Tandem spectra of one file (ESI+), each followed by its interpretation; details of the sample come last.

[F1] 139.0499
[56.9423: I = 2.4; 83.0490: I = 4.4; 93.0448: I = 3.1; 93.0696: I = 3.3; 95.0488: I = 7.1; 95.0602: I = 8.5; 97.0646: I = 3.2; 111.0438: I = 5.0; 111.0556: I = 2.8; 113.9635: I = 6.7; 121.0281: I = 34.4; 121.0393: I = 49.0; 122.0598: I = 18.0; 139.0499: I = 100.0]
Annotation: Losses from the precursor: H2O to 121.0393, CO2 to 95.0602. Main product ions: 121.0393 C6H5N2O+, 95.0602 C5H7N2+, 93.0448 C5H5N2+, 83.0490 C5H7O+. [M+H]+ of C6H6N2O2; a weak lead is Urocanic acid, O=C(O)C=Cc1cnc[nH]1 or something close to it. Elutes at 5.8 min.

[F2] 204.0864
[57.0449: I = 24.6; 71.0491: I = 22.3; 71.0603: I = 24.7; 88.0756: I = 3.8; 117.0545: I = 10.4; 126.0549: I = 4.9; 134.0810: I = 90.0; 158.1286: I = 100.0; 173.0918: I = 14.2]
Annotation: Ion formula C8H14NO5+; adduct and structure open. Another ion of the same compound would help confirm this. Elutes at 5.9 min.

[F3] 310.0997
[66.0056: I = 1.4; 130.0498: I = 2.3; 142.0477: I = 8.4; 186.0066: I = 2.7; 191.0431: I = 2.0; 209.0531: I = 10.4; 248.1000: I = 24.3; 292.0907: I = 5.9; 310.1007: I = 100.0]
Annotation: Best ion formula, uncertain: C11H17N3NaO6+. Another ion of the same compound would help confirm this. Estimated probability 0.84. Elutes at 6.1 min.

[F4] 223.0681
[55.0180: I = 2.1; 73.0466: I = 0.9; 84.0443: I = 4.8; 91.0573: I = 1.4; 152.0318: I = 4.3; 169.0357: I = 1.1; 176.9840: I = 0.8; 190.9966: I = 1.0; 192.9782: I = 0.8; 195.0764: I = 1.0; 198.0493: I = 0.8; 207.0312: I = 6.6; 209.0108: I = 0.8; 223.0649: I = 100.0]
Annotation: Reads as siloxane background ion. Estimated probability 0.95. Elutes at 6.2 min.

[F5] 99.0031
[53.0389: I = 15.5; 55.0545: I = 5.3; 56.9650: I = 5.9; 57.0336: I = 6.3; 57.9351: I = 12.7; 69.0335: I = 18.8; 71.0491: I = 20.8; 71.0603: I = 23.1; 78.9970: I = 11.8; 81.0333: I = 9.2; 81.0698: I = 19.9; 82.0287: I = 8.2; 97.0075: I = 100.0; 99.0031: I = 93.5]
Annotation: Losses from the precursor: HF to 78.9970. No confident formula. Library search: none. Elutes at 6.2 min.

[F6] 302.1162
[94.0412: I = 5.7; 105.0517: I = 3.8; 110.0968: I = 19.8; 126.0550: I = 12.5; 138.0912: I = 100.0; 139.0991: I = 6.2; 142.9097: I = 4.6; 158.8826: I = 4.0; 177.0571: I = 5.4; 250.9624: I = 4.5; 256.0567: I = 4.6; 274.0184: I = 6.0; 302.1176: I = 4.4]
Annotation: Ranked ion formulas (unconfirmed): C12H20N3O4S+ (score 0.67, explains 66%); C20H16NO2+ (score 0.33, explains 66%). Top candidate: [M+H]+ of C12H19N3O4S. If C12H20N3O4S+: fragment formulas: 177.0571 C7H13O3S+, 138.0912 C8H12NO+, 126.0550 C6H8NO2+, 110.0968 C7H12N+. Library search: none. Elutes at 6.4 min.

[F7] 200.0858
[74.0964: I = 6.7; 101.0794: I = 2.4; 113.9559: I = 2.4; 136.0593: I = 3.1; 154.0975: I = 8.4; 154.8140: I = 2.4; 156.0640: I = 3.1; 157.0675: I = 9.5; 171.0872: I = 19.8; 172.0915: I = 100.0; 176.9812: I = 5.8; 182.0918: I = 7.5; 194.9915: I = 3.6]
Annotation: Losses from the precursor: CO to 172.0915. Ion formula C7H11N4O3+; adduct and structure open. The selected precursor is its M+1 isotope peak. Elutes at 6.4 min.

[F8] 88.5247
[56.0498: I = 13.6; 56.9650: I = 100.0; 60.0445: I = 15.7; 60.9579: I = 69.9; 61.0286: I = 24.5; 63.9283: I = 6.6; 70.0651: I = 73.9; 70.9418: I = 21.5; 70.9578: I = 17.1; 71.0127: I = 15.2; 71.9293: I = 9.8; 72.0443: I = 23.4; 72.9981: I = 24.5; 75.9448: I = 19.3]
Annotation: No confident formula. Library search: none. Elutes at 6.5 min.

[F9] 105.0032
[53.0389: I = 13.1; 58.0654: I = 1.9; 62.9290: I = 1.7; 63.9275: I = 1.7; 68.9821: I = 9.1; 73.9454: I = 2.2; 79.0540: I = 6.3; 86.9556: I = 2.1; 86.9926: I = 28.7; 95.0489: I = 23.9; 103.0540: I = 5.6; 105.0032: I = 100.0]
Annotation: Losses from the precursor: H2O to 86.9926, 2 H2O to 68.9821. No confident formula. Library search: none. Elutes at 6.6 min.

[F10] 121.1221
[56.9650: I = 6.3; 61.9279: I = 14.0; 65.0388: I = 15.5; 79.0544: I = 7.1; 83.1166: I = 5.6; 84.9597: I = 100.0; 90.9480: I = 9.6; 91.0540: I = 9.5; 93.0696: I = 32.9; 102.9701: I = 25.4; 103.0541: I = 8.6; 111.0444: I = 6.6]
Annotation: No confident formula. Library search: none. Elutes at 6.7 min.

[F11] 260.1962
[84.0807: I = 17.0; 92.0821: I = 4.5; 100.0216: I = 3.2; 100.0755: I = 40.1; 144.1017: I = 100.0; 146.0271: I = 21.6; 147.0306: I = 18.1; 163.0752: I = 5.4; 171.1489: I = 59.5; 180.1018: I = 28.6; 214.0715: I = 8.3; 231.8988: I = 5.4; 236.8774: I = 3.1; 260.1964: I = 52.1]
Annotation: C12H26N3O3+; most likely C12H25N3O3 as [M+H]+. No structure assigned. A better scan would help confirm this. Estimated probability 0.89. Elutes at 6.7 min.

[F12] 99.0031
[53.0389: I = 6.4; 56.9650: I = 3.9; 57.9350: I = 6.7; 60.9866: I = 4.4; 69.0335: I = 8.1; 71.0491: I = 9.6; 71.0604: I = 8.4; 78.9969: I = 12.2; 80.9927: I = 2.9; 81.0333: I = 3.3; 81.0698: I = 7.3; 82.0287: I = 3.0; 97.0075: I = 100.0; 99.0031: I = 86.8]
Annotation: Losses from the precursor: HF to 78.9969. No confident formula. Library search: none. Elutes at 6.8 min.

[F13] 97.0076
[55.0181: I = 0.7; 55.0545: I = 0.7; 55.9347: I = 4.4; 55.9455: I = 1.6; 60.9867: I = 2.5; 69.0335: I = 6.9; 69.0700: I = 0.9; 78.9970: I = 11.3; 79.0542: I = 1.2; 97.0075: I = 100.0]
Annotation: Losses from the precursor: H2O to 78.9970, 2 H2O to 60.9867. No confident formula. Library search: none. Elutes at 6.8 min.

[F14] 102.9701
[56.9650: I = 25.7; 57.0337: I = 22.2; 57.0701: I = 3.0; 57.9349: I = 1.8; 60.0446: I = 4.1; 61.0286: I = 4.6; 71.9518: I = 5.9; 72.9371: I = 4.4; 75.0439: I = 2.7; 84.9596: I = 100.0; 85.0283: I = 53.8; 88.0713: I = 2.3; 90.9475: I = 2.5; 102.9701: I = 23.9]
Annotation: Reads as inorganic or metal-containing ion. Estimated probability 0.80. Elutes at 6.8 min.

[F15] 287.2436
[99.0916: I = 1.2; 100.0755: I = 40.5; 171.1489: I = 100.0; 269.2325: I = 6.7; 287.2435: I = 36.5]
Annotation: Main product ions: 269.2325 C14H29N4O+, 171.1489 C9H19N2O+, 100.0755 C5H10NO+. Likely N1,N12-Diacetylspermine, CC(=O)NCCCNCCCCNCCCNC(C)=O (C14H30N4O2, [M+H]+). Class: Carboximidic acids and derivatives. Estimated probability 0.72. Elutes at 6.8 min.
Ranked candidates for C14H30N4O2 [M+H]+: N1,N12-Diacetylspermine, CC(=O)NCCCNCCCCNCCCNC(C)=O 0.72; none of these 0.28

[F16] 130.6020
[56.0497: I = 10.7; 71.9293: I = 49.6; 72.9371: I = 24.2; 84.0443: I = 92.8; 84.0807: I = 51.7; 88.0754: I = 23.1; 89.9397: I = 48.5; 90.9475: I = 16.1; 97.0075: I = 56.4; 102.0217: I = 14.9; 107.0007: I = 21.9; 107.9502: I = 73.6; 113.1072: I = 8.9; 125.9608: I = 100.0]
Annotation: No confident formula. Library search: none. Elutes at 6.8 min.

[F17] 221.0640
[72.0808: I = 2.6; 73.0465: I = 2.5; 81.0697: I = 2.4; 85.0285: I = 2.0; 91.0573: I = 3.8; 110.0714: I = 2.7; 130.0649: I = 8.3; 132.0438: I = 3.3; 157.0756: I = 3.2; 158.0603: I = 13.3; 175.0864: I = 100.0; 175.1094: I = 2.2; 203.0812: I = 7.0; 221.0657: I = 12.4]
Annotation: Ion formula C7H10N4NaO3+; adduct and structure open. Another ion of the same compound would help confirm this. Some main peaks are unassigned, so the spectrum may be mixed. Elutes at 6.8 min.

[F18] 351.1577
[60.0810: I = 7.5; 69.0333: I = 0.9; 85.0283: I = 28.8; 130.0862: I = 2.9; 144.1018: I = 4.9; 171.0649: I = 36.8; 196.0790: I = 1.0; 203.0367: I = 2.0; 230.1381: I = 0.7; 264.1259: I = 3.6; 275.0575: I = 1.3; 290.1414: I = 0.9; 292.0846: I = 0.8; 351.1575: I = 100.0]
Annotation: Main product ions: 171.0649 C8H11O4+, 144.1018 C7H14NO2+, 85.0283 C4H5O2+, 60.0810 C3H10N+. Best ion formula, uncertain: C14H27N2O6S+. Estimated probability 0.63. Elutes at 6.8 min.
Ranked candidates for C14H26N2O6S [M+H]+: CC(CC(=O)OC(CC(=O)[O-])C[N+](C)(C)C)SCC(N)C(=O)O (in silico) 0.12; none of these 0.88

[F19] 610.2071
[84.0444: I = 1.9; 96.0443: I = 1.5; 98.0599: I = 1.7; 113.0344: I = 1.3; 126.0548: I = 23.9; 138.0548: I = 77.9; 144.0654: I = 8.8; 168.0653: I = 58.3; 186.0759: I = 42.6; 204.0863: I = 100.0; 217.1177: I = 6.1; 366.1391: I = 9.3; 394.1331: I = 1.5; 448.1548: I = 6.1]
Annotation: Main product ions: 366.1391 C14H24NO10+, 204.0863 C8H14NO5+, 186.0759 C8H12NO4+, 168.0653 C8H10NO3+, 138.0548 C7H8NO2+, 126.0548 C6H8NO2+. C23H36N3O16+; most likely C23H35N3O16 as [M+H]+. No structure assigned. Class: Organooxygen compounds. Estimated probability 0.73. Elutes at 6.8 min.

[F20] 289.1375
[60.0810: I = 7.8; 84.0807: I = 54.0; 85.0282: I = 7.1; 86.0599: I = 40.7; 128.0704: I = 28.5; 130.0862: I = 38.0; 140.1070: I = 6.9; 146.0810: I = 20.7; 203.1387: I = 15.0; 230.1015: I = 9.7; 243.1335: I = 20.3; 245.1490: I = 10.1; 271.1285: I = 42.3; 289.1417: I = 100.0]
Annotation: Losses from the precursor: CO2 to 245.1490, CH2O2 to 243.1335. Small ions: 130.0862 C6H12NO2+, 86.0599 C4H8NO+, 84.0807 C5H10N+. No confident formula. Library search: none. Elutes at 6.8 min.

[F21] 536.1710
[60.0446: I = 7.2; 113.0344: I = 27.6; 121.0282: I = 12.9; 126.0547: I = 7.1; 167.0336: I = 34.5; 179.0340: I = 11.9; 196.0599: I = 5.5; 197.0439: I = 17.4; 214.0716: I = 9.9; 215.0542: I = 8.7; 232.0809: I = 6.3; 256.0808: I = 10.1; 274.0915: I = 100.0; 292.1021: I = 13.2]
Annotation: Ranked ion formulas (unconfirmed): C20H30N3O14+ (score 0.56, explains 95%). Top candidate: [M+H]+ of C20H29N3O14. If C20H30N3O14+: peaks explained: 274.0915 C11H16NO7+, 167.0336 C8H7O4+, 113.0344 C4H5N2O2+. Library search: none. Elutes at 6.8 min.

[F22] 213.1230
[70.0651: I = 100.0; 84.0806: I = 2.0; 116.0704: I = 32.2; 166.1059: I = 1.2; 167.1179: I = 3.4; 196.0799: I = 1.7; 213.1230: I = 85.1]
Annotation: Fragment formulas: 116.0704 C5H10NO2+, 70.0651 C4H8N+. [M+H]+ of C10H16N2O3; a weak lead is Pro-Pro, O=C(O)C1CCCN1C(=O)C1CCCN1 or something close to it. Class: Carboxylic acids and derivatives. Estimated probability 0.51. Elutes at 6.8 min.
Ranked candidates for C10H16N2O3 [M+H]+: Pro-Pro, O=C(O)C1CCCN1C(=O)C1CCCN1 0.43; none of these 0.57

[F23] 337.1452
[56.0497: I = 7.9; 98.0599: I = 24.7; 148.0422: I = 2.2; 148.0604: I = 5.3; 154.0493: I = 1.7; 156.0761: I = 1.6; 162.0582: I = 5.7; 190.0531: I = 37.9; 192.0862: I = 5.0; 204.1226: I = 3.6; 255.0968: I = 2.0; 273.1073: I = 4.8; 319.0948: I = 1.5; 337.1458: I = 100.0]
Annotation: Small ions: 98.0599 C5H8NO+, 56.0497 C3H6N+. No confident formula. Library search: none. Elutes at 6.9 min.

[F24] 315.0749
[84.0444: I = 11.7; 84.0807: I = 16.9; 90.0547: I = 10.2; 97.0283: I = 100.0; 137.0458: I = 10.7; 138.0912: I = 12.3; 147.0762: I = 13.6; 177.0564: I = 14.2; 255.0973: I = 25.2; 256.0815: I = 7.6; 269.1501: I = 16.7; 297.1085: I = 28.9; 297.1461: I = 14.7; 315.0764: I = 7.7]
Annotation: Small ions: 147.0762 C5H11N2O3+, 97.0283 C5H5O2+, 84.0807 C5H10N+. Ranked ion formulas (unconfirmed): C11H15N4O5S+ (score 0.25, explains 75%). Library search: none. Elutes at 6.9 min.

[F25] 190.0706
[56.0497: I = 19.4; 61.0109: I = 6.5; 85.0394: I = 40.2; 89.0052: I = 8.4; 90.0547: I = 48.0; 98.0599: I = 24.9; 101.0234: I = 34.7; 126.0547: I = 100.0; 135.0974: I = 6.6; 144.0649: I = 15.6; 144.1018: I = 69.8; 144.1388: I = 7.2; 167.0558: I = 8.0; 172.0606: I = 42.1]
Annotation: Losses from the precursor: H2O to 172.0606, CH2O2 to 144.0649, CH2O2 + H2O to 126.0547. Assigned ions: 126.0547 C6H8NO2+, 90.0547 C3H8NO2+. Tentatively 4-(1-carboxyethylamino)-4-oxobutanoic acid, CC(NC(=O)CCC(=O)O)C(=O)O (C7H11NO5, [M+H]+). Class: Carboxylic acids and derivatives. Estimated probability 0.59. Elutes at 6.9 min.
Ranked candidates for C7H11NO5 [M+H]+: 4-(1-carboxyethylamino)-4-oxobutanoic acid, CC(NC(=O)CCC(=O)O)C(=O)O 0.59; none of these 0.41

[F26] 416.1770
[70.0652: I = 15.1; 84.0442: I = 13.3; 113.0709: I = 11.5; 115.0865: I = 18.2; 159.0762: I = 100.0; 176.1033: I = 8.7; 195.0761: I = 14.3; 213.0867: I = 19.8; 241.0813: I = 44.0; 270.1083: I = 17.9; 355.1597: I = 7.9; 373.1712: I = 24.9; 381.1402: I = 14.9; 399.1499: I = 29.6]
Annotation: Losses from the precursor: NH3 to 399.1499, H2O + NH3 to 381.1402, HNCO to 373.1712. Peaks explained: 241.0813 C10H13N2O5+, 159.0762 C6H11N2O3+. C16H26N5O8+; most likely C16H25N5O8 as [M+H]+. No structure assigned. Estimated probability 0.70. Elutes at 6.9 min.

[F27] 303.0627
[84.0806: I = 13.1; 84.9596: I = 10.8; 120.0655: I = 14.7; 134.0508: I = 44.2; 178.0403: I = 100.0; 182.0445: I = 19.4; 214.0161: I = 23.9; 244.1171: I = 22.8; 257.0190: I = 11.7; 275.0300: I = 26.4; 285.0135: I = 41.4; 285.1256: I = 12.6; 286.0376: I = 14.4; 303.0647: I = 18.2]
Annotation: Losses from the precursor: NH3 to 286.0376. Small ions: 120.0655 C4H10NO3+, 84.0806 C5H10N+. No confident formula. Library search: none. Elutes at 6.9 min.

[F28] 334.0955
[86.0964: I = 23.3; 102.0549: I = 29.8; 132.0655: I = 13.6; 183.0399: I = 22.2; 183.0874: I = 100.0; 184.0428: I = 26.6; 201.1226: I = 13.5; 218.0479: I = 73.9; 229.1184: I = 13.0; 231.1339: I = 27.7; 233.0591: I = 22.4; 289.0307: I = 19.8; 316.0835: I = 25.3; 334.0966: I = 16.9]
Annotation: Small ions: 132.0655 C5H10NO3+, 102.0549 C4H8NO2+, 86.0964 C5H12N+. No confident formula. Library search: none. Elutes at 6.9 min.

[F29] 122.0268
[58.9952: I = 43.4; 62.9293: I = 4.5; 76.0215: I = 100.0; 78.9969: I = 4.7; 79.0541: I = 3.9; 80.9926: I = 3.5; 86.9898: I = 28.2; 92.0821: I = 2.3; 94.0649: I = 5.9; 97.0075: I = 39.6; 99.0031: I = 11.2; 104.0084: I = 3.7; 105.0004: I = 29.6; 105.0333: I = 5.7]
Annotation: Losses from the precursor: NH3 to 105.0004, H2O + NH3 to 86.9898, CH2O2 to 76.0215. No confident formula. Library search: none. Elutes at 6.9 min.

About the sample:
Species: Homo sapiens
Material: meconium
Method: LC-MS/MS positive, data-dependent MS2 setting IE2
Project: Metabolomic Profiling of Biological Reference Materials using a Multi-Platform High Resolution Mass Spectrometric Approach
Tags: Metabolomics, Biofluid
MassIVE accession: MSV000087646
